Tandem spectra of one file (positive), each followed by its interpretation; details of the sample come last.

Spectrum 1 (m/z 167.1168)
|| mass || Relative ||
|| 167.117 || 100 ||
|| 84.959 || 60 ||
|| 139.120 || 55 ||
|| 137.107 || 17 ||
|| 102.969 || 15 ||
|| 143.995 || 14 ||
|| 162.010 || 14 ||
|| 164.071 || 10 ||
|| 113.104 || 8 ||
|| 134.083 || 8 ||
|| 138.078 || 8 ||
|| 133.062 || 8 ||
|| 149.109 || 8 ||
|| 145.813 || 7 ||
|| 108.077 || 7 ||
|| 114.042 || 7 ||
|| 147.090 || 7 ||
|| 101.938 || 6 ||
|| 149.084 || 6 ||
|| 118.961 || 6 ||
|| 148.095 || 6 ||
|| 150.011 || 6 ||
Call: Ion formula probably C9H15N2O+. This scan alone may not settle the call. Elutes at 642 s.

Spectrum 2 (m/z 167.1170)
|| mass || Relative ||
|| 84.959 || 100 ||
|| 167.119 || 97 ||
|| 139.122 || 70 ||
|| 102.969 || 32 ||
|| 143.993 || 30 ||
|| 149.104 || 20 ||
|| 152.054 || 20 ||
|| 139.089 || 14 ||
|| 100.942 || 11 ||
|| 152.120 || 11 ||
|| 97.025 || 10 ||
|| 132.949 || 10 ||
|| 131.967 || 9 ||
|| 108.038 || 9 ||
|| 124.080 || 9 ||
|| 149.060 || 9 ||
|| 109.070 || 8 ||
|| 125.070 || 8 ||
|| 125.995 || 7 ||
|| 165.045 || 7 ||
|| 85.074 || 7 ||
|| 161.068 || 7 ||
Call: Ion formula probably C9H15N2O+. This scan alone may not settle the call. Elutes at 643 s.

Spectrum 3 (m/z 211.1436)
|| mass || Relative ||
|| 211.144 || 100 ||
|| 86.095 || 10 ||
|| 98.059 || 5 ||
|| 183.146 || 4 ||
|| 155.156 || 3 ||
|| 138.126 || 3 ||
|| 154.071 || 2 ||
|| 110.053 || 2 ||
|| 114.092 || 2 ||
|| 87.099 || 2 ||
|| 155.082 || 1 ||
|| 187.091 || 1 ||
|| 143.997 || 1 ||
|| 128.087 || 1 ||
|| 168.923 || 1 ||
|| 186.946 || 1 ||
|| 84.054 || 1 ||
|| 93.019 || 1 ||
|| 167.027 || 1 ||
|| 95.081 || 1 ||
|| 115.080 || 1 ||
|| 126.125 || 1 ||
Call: [M+H]+ of C11H18N2O2; a weak lead is Cyclo(proline-leucine), CC(C)CC1NC(=O)C2CCCN2C1=O or something close to it. Likely class: Carboxylic acids and derivatives. Estimated probability 0.61. Elutes at 646 s.
Peak formulas, by exact mass: 211.144: C11H19N2O2+ (precursor) | 155.082: C7H11N2O2+ (loss of C4H8) | 138.126: C9H16N+ (loss of C2H3NO2) | 114.092: C6H12NO+ (loss of C5H7NO) | 98.059: C5H8NO+ (loss of C6H11NO) | 86.095: C5H12N+ (loss of C6H7NO2)
Candidates for C11H18N2O2 [M+H]+, with the chance of each: Cyclo(proline-leucine), CC(C)CC1NC(=O)C2CCCN2C1=O 61% | CCCCC1NC(=O)C2CCCN2C1=O 6% | other 33%

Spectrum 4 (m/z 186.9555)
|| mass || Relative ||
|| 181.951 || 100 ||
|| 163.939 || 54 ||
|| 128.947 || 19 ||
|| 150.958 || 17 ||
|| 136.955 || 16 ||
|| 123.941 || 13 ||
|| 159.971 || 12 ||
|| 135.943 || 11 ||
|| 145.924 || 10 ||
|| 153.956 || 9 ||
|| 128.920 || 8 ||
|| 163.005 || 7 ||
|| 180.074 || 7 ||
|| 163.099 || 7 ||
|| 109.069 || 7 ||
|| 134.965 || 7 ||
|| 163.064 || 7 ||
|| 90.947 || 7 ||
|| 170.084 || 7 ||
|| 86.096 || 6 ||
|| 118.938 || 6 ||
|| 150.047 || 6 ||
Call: Ion formula probably C4H5Cl2O4+. This scan alone may not settle the call. Some main peaks are unassigned, so the spectrum may be mixed. Elutes at 647 s.

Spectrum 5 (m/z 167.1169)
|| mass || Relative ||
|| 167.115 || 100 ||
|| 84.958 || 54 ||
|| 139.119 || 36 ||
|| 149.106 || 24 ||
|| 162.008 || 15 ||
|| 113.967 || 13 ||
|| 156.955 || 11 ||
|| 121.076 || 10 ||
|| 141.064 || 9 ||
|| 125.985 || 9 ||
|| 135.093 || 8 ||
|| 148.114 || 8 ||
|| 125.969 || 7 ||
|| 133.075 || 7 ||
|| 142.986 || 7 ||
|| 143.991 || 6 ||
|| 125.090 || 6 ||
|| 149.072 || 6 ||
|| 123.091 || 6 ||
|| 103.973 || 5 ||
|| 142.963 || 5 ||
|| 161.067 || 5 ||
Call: Neutral losses: H2O to 149.106, C2H6O to 121.076. No formula scored well. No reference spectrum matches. Elutes at 647 s.

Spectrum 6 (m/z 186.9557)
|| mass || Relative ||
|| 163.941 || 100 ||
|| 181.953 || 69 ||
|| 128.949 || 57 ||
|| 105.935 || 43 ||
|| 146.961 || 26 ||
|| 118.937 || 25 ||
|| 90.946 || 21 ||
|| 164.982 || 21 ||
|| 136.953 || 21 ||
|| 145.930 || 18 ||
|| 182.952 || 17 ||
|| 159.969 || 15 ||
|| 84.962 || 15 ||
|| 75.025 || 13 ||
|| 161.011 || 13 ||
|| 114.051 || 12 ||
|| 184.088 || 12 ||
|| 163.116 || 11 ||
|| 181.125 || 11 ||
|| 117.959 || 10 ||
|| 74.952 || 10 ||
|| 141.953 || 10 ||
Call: Ion formula probably C4H5Cl2O4+. This scan alone may not settle the call. Some main peaks are unassigned, so the spectrum may be mixed. Elutes at 648 s.

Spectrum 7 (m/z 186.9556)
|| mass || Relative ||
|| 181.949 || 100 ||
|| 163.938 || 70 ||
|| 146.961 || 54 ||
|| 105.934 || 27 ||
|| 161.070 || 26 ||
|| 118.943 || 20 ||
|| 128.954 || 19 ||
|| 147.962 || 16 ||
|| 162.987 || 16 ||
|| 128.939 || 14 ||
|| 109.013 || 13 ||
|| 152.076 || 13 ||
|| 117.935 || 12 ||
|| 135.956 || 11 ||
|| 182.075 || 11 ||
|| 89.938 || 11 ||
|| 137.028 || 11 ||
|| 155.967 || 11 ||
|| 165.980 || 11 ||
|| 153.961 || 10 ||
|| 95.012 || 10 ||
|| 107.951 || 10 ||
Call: Ion formula probably C4H5Cl2O4+. This scan alone may not settle the call. Some main peaks are unassigned, so the spectrum may be mixed. Elutes at 649 s.

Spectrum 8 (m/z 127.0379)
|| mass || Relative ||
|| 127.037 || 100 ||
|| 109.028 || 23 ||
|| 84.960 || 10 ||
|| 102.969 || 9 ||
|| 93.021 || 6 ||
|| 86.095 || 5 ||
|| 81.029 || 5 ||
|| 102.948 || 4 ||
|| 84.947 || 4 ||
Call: Neutral losses: H2O to 109.028. No formula scored well. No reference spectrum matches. Elutes at 650 s.

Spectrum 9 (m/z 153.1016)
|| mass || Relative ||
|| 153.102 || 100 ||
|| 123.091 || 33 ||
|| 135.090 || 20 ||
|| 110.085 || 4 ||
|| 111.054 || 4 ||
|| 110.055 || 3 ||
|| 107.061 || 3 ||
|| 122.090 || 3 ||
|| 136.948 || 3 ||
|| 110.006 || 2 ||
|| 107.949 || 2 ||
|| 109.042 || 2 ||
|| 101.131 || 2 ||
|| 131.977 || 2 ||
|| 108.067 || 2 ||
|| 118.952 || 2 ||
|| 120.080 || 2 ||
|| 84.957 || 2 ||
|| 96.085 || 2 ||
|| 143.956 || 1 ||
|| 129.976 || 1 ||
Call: Ion C8H13N2O+, likely [M+H]+ of C8H12N2O; structure open. Estimated probability 0.85. Elutes at 650 s.
Peak formulas, by exact mass: 153.102: C8H13N2O+ (precursor) | 135.090: C8H11N2+ (loss of H2O) | 123.091: C7H11N2+ (loss of CH2O) | 111.054: C5H7N2O+ (loss of C3H6) | 107.061: C6H7N2+ (loss of C2H6O)

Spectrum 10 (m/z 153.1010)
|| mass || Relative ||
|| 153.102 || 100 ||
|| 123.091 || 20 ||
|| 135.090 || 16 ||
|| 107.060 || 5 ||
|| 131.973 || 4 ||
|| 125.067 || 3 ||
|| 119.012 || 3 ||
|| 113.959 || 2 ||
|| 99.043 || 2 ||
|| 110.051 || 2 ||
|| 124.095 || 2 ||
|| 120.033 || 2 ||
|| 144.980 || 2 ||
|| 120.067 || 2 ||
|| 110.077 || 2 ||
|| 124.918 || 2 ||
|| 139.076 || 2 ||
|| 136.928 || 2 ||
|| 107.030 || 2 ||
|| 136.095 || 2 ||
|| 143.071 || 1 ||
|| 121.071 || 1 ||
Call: Ion C8H13N2O+, likely [M+H]+ of C8H12N2O; structure open. This scan alone may not settle the call. Estimated probability 0.76. Elutes at 651 s.
Peak formulas, by exact mass: 153.102: C8H13N2O+ (precursor) | 135.090: C8H11N2+ (loss of H2O) | 123.091: C7H11N2+ (loss of CH2O) | 107.060: C6H7N2+ (loss of C2H6O)
Candidates for C8H12N2O [M+H]+, with the chance of each: CCc1cnc(CCO)cn1 (in silico) 4% | CCc1cncc(CCO)n1 (in silico) 4% | Cc1cnc(CCO)c(C)n1 (in silico) 4% | other 88%

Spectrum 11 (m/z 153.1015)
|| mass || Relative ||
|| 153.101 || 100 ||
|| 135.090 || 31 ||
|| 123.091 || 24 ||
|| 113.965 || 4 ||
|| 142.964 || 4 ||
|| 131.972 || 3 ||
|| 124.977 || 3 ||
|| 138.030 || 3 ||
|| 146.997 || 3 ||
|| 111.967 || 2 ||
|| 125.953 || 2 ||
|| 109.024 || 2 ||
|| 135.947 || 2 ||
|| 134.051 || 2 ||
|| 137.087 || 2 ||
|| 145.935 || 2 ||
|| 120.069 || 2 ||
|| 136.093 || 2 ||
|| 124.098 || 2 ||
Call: Ion C8H13N2O+, likely [M+H]+ of C8H12N2O; structure open. This scan alone may not settle the call. Estimated probability 0.80. Elutes at 652 s.
Peak formulas, by exact mass: 153.101: C8H13N2O+ (precursor) | 135.090: C8H11N2+ (loss of H2O) | 123.091: C7H11N2+ (loss of CH2O)

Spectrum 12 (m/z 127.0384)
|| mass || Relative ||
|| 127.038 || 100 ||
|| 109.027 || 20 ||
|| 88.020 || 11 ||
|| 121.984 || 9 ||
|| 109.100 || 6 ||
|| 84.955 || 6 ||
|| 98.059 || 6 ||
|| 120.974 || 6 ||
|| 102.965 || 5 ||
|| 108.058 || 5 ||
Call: Ion formula probably C6H7O3+. Elutes at 653 s.

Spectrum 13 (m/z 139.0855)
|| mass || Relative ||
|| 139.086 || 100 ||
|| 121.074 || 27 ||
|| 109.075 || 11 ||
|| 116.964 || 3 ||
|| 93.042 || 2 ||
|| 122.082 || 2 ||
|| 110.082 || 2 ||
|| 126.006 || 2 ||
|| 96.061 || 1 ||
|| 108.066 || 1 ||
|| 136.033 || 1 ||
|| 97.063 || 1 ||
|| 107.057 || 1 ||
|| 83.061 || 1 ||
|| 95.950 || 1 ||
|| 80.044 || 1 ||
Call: Composition C7H11N2O+; not identified further. This scan alone may not settle the call. Elutes at 655 s.

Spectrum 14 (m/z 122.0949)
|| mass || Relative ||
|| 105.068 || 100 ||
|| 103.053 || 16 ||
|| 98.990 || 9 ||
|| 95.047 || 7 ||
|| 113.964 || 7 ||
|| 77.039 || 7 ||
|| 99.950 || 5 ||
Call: Neutral losses: NH3 to 105.068. By mass alone: 77.039 C6H5+. No formula scored well. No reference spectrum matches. Elutes at 655 s.

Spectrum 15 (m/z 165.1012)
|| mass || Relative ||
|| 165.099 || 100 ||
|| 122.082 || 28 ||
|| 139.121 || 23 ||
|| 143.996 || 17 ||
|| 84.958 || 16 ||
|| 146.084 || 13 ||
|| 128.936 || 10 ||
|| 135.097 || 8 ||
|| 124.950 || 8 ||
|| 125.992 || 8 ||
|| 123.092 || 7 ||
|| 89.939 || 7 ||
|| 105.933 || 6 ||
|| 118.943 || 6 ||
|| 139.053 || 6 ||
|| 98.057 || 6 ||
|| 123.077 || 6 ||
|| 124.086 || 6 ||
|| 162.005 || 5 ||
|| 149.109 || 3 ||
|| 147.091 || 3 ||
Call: Neutral losses: H2O to 147.091. By mass alone: 123.092 C7H11N2+. No formula scored well. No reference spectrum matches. Elutes at 660 s.

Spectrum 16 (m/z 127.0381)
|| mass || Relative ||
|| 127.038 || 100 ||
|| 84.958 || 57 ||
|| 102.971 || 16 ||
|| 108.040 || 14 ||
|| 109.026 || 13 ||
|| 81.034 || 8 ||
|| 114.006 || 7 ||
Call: Likely inorganic or metal-containing ion. Estimated probability 0.80. Elutes at 661 s.

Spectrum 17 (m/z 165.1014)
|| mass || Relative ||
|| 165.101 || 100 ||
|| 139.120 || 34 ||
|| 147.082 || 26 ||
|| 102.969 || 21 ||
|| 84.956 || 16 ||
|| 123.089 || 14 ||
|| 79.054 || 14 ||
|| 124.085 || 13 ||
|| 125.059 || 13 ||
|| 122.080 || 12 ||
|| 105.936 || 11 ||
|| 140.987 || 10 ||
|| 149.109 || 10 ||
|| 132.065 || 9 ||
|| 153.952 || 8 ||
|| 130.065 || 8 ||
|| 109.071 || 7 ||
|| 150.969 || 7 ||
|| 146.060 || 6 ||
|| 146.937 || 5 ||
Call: Ion formula probably C9H13N2O+. This scan alone may not settle the call. Some main peaks are unassigned, so the spectrum may be mixed. Elutes at 661 s.

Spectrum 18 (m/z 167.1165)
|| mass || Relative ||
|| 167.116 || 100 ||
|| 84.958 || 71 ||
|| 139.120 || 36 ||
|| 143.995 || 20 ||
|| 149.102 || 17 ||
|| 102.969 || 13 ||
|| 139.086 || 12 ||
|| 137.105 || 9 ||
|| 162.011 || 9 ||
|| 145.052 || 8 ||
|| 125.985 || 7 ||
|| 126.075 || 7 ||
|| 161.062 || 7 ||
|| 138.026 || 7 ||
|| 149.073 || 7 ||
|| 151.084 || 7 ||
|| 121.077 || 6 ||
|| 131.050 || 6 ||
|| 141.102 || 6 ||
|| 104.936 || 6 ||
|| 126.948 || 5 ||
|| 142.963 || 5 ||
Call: Ion formula probably C9H15N2O+. This scan alone may not settle the call. Elutes at 661 s.

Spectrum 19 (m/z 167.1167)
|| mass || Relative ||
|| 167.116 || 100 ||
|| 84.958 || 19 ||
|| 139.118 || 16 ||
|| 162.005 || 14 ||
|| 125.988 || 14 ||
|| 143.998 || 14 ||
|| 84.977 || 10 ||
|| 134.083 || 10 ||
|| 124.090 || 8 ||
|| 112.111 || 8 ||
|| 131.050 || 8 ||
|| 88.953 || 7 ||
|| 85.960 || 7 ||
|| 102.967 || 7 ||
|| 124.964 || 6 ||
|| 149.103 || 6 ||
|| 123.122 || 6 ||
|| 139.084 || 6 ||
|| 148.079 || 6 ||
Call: Ion formula probably C9H15N2O+. This scan alone may not settle the call. Elutes at 663 s.

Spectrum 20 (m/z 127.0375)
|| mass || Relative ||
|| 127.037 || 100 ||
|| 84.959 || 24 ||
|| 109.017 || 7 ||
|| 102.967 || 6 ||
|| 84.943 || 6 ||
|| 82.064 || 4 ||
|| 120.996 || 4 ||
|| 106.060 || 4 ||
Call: Likely inorganic or metal-containing ion. This scan alone may not settle the call. Estimated probability 0.78. Elutes at 663 s.

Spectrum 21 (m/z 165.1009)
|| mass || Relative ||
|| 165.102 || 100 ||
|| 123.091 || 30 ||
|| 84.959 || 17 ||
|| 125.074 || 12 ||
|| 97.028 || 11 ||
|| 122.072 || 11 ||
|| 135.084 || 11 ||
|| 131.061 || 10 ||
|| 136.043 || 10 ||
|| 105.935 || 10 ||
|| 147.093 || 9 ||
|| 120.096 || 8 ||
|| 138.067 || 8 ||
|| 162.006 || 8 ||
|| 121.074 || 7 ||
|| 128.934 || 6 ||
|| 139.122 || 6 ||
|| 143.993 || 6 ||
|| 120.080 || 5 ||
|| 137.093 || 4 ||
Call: Ion formula probably C9H13N2O+. This scan alone may not settle the call. Elutes at 663 s.

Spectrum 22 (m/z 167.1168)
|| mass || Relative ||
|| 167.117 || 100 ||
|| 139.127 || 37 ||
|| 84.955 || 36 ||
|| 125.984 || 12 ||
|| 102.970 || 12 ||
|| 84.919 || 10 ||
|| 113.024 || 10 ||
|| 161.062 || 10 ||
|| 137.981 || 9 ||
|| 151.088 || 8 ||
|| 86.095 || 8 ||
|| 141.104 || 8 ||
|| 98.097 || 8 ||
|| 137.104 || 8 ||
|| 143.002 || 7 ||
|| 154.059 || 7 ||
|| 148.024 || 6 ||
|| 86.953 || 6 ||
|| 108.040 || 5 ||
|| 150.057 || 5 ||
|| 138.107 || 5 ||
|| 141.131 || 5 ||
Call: Ion formula probably C9H15N2O+. This scan alone may not settle the call. Elutes at 664 s.

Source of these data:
Species named by the depositors: Escherichia coli
Acquired on: maXis 4G
Extract: solid-phase extraction, methanol eluate
Medium: tryptic soy broth
Material: culture supernatant
Project: AMG Bloom Attack
Keywords: bacteria, cultures, bloom
MassIVE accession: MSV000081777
